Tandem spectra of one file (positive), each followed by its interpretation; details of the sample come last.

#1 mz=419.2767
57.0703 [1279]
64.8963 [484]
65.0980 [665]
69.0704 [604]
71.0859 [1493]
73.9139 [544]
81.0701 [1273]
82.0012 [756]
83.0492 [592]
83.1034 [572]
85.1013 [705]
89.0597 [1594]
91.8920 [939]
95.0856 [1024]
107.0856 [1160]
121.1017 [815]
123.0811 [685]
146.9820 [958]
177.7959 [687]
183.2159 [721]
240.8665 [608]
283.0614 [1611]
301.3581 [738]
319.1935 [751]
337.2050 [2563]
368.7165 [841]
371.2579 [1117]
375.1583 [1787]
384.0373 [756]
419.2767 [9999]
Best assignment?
Best ion formula, uncertain: C23H40NaO5+. A better scan would help confirm this. RT 337 s.

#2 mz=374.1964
57.0704 [853] <C4H9+>
67.0547 [590] <C5H7+>
69.0703 [1084] <C5H9+>
71.0858 [1573] <C5H11+>
81.0700 [1099] <C6H9+>
83.0858 [1119] <C6H11+>
85.1013 [471] <C6H13+>
90.9767 [495]
91.0544 [617] <C7H7+>
91.8920 [863]
93.0699 [536] <C7H9+>
95.0857 [1388] <C7H11+>
97.1013 [1271] <C7H13+>
99.0805 [957] <C6H11O+>
105.0337 [1733] <C7H5O+>
109.1014 [929] <C8H13+>
111.1172 [495] <C8H15+>
119.0860 [475] <C9H11+>
121.1016 [744] <C9H13+>
135.1170 [787] <C10H15+>
149.1330 [406] <C11H17+>
163.0755 [9999] <C10H11O2+>
163.1485 [420] <C12H19+>
164.0787 [749]
245.2268 [529]
299.2590 [821]
339.1907 [1525]
351.1845 [502]
355.2851 [776]
Identity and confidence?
Best ion formula, uncertain: C21H28NO5+. RT 338 s.

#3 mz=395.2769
57.0340 [119] <C3H5O+>
57.0704 [107] <C4H9+>
67.0546 [443] <C5H7+>
71.0859 [854] <C5H11+>
74.9129 [107]
79.0543 [103] <C6H7+>
81.0337 [306] <C5H5O+>
81.0701 [587] <C6H9+>
83.0492 [153] <C5H7O+>
85.0649 [143] <C5H9O+>
89.0598 [142]
91.0541 [189] <C7H7+>
91.8917 [310]
93.0698 [250] <C7H9+>
95.0855 [261] <C7H11+>
99.0805 [533] <C6H11O+>
100.1123 [163]
107.0857 [157] <C8H11+>
119.0859 [290] <C9H11+>
121.1014 [147] <C9H13+>
123.0806 [143] <C8H11O+>
127.1119 [189] <C8H15O+>
129.9229 [126]
131.0858 [175] <C10H11+>
133.1015 [255] <C10H13+>
134.1648 [139]
135.0806 [158] <C9H11O+>
153.1274 [224] <C10H17O+>
159.1171 [177] <C12H15+>
201.9410 [145]
317.2475 [1107] <C21H33O2+>
318.2513 [167]
327.2509 [149] <C17H36NaO4+>
336.1703 [200]
339.1904 [319]
395.2770 [9999] <precursor>
Identity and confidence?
Ion C21H40NaO5+, likely [M+Na]+ of C21H40O5; structure open. This ion alone may not settle the call. RT 338 s.

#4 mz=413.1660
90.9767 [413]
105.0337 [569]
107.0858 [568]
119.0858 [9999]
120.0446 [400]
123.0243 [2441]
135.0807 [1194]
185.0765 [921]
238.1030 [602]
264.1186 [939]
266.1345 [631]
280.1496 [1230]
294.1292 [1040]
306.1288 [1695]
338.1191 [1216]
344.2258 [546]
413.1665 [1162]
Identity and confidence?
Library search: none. No formula scored well. Small ions: 135.0807 C9H11O+, 119.0858 C9H11+, 107.0858 C8H11+. RT 340 s.

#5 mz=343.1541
105.0336 [6840] <C7H5O+>
106.0369 [475]
163.0754 [9999] <C10H11O2+>
164.0788 [1113]
Annotation?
Tentatively Di(propylene glycol) dibenzoate, CC(COCC(C)OC(=O)c1ccccc1)OC(=O)c1ccccc1 (C20H22O5, [M+H]+). Class: Benzene and substituted derivatives. RT 340 s.
Chance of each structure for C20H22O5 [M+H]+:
  61% Di(propylene glycol) dibenzoate, CC(COCC(C)OC(=O)c1ccccc1)OC(=O)c1ccccc1
  11% 2-(2-benzoyloxypropoxy)propyl benzoate, CC(COC(=O)c1ccccc1)OCC(C)OC(=O)c1ccccc1
  10% 3-(3-benzoyloxypropoxy)propyl benzoate, O=C(OCCCOCCCOC(=O)c1ccccc1)c1ccccc1
  9% 2-(1-benzoyloxypropan-2-yloxy)propyl benzoate, CC(COC(=O)c1ccccc1)OC(C)COC(=O)c1ccccc1
  9% none of these

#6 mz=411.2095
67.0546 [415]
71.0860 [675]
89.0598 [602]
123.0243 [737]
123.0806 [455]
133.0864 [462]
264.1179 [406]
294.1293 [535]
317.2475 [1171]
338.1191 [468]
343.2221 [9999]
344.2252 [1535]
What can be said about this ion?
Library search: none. No formula scored well. Small ions: 89.0598 C4H9O2+, 71.0860 C5H11+. RT 340 s.

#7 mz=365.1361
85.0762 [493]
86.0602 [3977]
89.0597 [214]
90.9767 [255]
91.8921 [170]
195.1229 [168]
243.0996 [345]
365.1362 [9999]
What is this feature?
Ion C20H22NaO5+, likely [M+Na]+ of C20H22O5; structure open. RT 341 s.

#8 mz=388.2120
67.0547 [1629] <C5H7+>
80.9036 [1403]
85.0649 [1639] <C5H9O+>
89.0597 [4560]
91.8903 [2542]
95.0855 [1452] <C7H11+>
105.0335 [1502] <C7H5O+>
109.1012 [1909] <C8H13+>
119.0858 [1893] <C9H11+>
133.0863 [3007]
163.0754 [9999] <C10H11O2+>
164.0791 [1447]
178.2037 [1348]
212.8522 [1705]
258.2230 [1651] <C18H28N+>
279.2320 [2664]
344.2206 [1918]
349.1463 [3343]
Identity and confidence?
Best ion formula, uncertain: C22H30NO5+. RT 342 s.

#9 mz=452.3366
57.0704 [633] <C4H9+>
67.0547 [552] <C5H7+>
69.0703 [508] <C5H9+>
71.0859 [632] <C5H11+>
81.0701 [475] <C6H9+>
85.1013 [520] <C6H13+>
86.0966 [1099]
89.0597 [985]
93.0700 [526] <C7H9+>
105.0701 [695] <C8H9+>
109.1013 [723] <C8H13+>
118.0501 [907]
128.1073 [4777]
146.1179 [947]
174.1128 [9999] <C8H16NO3+>
175.1159 [748]
241.2164 [3921] <C15H29O2+>
242.2198 [509]
317.1949 [475]
343.2221 [773]
371.1630 [1257]
What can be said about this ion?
Best ion formula, uncertain: C26H46NO5+. A better scan would help confirm this. RT 343 s.

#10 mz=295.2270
55.0547 [940] <C4H7+>
57.0704 [869] <C4H9+>
67.0546 [2954] <C5H7+>
69.0702 [2496] <C5H9+>
71.0858 [889] <C5H11+>
79.0545 [2041] <C6H7+>
81.0337 [1905] <C5H5O+>
81.0701 [3230] <C6H9+>
83.0493 [906] <C5H7O+>
83.0857 [1444] <C6H11+>
90.9767 [4187]
91.0542 [1240] <C7H7+>
93.0700 [3759] <C7H9+>
95.0493 [2578] <C6H7O+>
95.0856 [2433] <C7H11+>
97.1013 [1339] <C7H13+>
99.0807 [866] <C6H11O+>
105.0700 [1614] <C8H9+>
107.0857 [2700] <C8H11+>
109.1014 [1512] <C8H13+>
119.0858 [1164] <C9H11+>
121.1015 [1525] <C9H13+>
125.0964 [1188] <C8H13O+>
133.1015 [2390] <C10H13+>
135.1172 [1531] <C10H15+>
147.1171 [1887] <C11H15+>
149.1328 [1461] <C11H17+>
151.1120 [4367] <C10H15O+>
158.9642 [1701]
161.1326 [2732] <C12H17+>
163.1481 [918] <C12H19+>
179.1435 [1434] <C12H19O+>
241.1953 [912] <C18H25+>
277.2164 [9999] <C18H29O2+>
278.2195 [2239]
278.2479 [1291]
Identity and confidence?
Ion C18H31O3+, likely [M+H]+ of C18H30O3; structure open. Class: Fatty Acyls. RT 344 s.

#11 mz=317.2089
56.9242 [209]
57.0704 [395] <C4H9+>
67.0546 [572] <C5H7+>
69.0702 [497] <C5H9+>
72.1003 [255]
79.0545 [258] <C6H7+>
81.0337 [1891] <C5H5O+>
81.0701 [389] <C6H9+>
83.0494 [268] <C5H7O+>
83.0857 [824] <C6H11+>
91.0543 [369] <C7H7+>
91.8902 [330]
91.8928 [436]
95.0492 [542] <C6H7O+>
95.0856 [487] <C7H11+>
101.0599 [289] <C5H9O2+>
105.0700 [311] <C8H9+>
107.0856 [304] <C8H11+>
109.1013 [843] <C8H13+>
121.1016 [364] <C9H13+>
123.0807 [405] <C8H11O+>
123.1170 [295] <C9H15+>
133.1019 [289] <C10H13+>
147.1172 [303] <C11H15+>
161.1327 [368] <C12H17+>
165.1275 [330] <C11H17O+>
173.8165 [262]
193.1230 [656] <C12H17O2+>
211.1483 [328] <C16H19+>
317.2089 [9999] <precursor>
What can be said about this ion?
Tentatively the lipid FA 18:3;O (C18H30O3, [M+Na]+). This ion alone may not settle the call. RT 344 s.

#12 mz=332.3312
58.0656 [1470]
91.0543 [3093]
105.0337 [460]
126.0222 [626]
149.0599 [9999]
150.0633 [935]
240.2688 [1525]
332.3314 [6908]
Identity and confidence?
Composition C23H42N+; not identified further. RT 345 s.

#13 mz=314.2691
55.0548 [491] <C4H7+>
57.0341 [464] <C3H5O+>
57.0705 [778] <C4H9+>
67.0546 [1557] <C5H7+>
69.0703 [1367] <C5H9+>
71.0860 [1146] <C5H11+>
81.0700 [2729] <C6H9+>
83.0857 [492] <C6H11+>
91.0545 [1106] <C7H7+>
93.0701 [795] <C7H9+>
95.0856 [2558] <C7H11+>
97.0650 [485] <C6H9O+>
97.1015 [941] <C7H13+>
99.0807 [926] <C6H11O+>
105.0336 [1525] <C7H5O+>
107.0858 [627] <C8H11+>
109.0651 [628] <C7H9O+>
109.1015 [1481] <C8H13+>
119.0859 [485] <C9H11+>
121.1014 [1227] <C9H13+>
123.0807 [570] <C8H11O+>
123.1173 [1138] <C9H15+>
135.1171 [727] <C10H15+>
137.1329 [691] <C10H17+>
139.1121 [576] <C9H15O+>
145.1019 [503] <C11H13+>
147.1172 [1338] <C11H15+>
149.0599 [9999]
149.1330 [482] <C11H17+>
165.1279 [470] <C11H17O+>
173.1333 [668]
243.2113 [815] <C18H27+>
261.2214 [2130] <C18H29O+>
279.2321 [6840] <C18H31O2+>
280.2361 [1058]
297.2413 [496]
Identity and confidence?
Composition C18H36NO3+; not identified further. RT 346 s.

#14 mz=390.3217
57.0704 [1714] <C4H9+>
67.0546 [438] <C5H7+>
69.0703 [820] <C5H9+>
71.0859 [2500] <C5H11+>
81.0701 [2109] <C6H9+>
83.0858 [933] <C6H11+>
95.0857 [1731] <C7H11+>
97.1012 [885] <C7H13+>
109.1015 [790] <C8H13+>
119.0858 [403] <C9H11+>
133.1016 [416] <C10H13+>
137.1328 [618] <C10H17+>
149.0236 [9999]
155.1434 [1025] <C10H19O+>
167.0345 [1208]
245.2267 [663] <C18H29+>
263.2374 [450] <C18H31O+>
281.2475 [556] <C18H33O2+>
299.2583 [633] <C18H35O3+>
355.2846 [4477] <C21H39O4+>
356.2874 [1352]
Identity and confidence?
Ion C21H44NO5+, likely [M+NH4]+ of C21H40O5; structure open. RT 348 s.

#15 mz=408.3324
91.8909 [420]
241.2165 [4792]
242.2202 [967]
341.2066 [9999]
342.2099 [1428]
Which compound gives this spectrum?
Ion C21H46NO6+, likely [M+NH4]+ of C21H42O6; structure open. Some main peaks are unassigned, so the spectrum may be mixed. RT 350 s.

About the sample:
Organism: Homo sapiens
Instrument: Q Exactive
Study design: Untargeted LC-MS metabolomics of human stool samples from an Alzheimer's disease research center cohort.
Sample metadata: material: stool
Dataset: U19 Stanford ADRC Samples
MassIVE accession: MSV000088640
